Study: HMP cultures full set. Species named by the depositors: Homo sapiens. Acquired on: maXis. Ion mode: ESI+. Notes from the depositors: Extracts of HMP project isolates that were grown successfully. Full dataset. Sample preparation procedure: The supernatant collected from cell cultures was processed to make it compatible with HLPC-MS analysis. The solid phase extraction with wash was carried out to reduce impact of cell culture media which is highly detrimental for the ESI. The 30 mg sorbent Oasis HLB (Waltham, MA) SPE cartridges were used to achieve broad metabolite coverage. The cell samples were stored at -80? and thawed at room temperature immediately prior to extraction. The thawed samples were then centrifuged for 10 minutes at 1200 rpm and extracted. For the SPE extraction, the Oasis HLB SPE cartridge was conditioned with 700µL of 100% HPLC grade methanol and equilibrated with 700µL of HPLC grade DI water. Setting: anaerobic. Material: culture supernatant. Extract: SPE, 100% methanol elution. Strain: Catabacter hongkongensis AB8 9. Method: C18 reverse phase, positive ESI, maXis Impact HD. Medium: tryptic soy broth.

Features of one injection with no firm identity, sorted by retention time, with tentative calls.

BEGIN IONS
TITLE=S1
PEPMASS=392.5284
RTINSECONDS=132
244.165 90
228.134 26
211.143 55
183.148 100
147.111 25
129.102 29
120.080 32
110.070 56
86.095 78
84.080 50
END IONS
Fragments with one fitting formula: 147.111 C6H15N2O2+, 86.095 C5H12N+, 84.080 C5H10N+. Commonly read as 86.095 (leucine or isoleucine immonium), 84.080 (lysine or pipecolate immonium), though other structures fit. Formula: undetermined. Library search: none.

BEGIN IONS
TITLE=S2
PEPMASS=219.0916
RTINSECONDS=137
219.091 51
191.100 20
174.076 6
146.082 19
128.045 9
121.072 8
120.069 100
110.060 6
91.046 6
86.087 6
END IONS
Candidate ion formulas, none certain: C15H11N2+ (score 0.40, explains 29%). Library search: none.

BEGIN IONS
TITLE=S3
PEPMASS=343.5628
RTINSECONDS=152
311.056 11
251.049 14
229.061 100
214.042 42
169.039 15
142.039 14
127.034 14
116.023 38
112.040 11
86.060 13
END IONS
Fragments with one fitting formula: 112.040 C5H6NO2+, 86.060 C4H8NO+. Formula: undetermined. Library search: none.

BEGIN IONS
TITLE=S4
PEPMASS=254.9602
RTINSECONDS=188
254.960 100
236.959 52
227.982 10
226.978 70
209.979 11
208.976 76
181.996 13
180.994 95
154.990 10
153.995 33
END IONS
Likely inorganic or metal-containing ion. (p = 0.80)

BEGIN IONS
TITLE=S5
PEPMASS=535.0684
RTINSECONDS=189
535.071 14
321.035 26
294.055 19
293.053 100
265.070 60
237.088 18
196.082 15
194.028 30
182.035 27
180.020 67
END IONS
Candidate ion formulas, none certain: C19H23N2O12S2+ (score 0.10, explains 97%). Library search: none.

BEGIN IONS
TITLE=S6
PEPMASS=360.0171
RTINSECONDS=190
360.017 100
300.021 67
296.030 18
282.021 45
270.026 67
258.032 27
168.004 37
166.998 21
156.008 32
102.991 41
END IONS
Formula: undetermined. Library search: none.

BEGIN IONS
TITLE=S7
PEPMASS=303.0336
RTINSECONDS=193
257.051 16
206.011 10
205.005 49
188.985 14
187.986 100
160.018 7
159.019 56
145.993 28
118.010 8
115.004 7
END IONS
Formula: undetermined. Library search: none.

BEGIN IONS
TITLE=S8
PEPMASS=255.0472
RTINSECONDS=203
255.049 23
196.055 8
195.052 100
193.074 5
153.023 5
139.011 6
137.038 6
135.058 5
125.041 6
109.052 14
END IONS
Candidate ion formulas, none certain: C7H15N2O4S2+ (score 0.09, explains 64%). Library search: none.

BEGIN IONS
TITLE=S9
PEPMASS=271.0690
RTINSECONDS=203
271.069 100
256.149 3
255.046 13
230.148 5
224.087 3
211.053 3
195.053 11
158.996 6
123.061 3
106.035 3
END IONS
Formula: undetermined. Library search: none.

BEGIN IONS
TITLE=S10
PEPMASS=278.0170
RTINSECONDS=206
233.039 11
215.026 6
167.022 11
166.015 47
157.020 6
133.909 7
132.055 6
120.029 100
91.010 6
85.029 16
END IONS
Fragments with one fitting formula: 85.029 C4H5O2+. Candidate ion formulas, none certain: C7H9N3O7P+ (score 0.17, explains 63%). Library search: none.

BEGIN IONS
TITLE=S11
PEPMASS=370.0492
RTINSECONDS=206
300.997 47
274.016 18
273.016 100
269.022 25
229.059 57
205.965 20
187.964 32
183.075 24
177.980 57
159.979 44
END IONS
Likely iron adduct ion: FeC15H22O5S+. (p = 0.72)

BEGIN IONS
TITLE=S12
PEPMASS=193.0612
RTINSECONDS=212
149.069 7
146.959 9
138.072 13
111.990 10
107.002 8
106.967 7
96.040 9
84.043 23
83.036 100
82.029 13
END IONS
Candidate ion formulas, none certain: C9H9N2O3+ (score 0.70, explains 38%). If right, neutral C9H8N2O3, [M+H]+. Under C9H9N2O3+: peaks explained: 84.043 C4H6NO+, 82.029 C4H4NO+. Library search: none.

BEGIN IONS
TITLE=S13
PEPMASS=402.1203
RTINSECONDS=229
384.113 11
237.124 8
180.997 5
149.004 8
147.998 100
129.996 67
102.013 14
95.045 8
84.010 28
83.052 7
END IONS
Formula: undetermined. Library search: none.

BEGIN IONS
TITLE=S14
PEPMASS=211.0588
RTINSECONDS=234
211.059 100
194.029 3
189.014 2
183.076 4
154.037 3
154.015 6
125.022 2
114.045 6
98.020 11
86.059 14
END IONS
Formula: undetermined. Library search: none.

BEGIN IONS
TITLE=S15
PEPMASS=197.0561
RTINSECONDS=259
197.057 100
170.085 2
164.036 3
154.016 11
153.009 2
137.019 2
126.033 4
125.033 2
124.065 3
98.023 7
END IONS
Fragments with one fitting formula: 98.023 C4H4NO2+. Formula: undetermined. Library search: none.

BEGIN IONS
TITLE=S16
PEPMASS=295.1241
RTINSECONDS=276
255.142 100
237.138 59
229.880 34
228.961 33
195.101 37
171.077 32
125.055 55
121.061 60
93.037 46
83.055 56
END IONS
Formula: undetermined. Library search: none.

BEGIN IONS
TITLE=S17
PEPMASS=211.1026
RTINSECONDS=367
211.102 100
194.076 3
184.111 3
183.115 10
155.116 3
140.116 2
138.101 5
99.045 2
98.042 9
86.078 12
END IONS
Precursor loses NH3 to 194.076. Formula: undetermined. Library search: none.

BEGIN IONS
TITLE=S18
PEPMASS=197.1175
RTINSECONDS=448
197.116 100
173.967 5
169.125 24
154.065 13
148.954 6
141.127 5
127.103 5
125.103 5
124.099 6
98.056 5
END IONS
Tentative composition C11H17O3+. A better scan would help confirm this.

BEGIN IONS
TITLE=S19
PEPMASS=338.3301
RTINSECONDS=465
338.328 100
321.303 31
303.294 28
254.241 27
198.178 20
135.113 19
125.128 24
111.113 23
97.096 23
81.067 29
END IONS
Precursor loses NH3 to 321.303, H2O + NH3 to 303.294. Formula: undetermined. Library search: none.
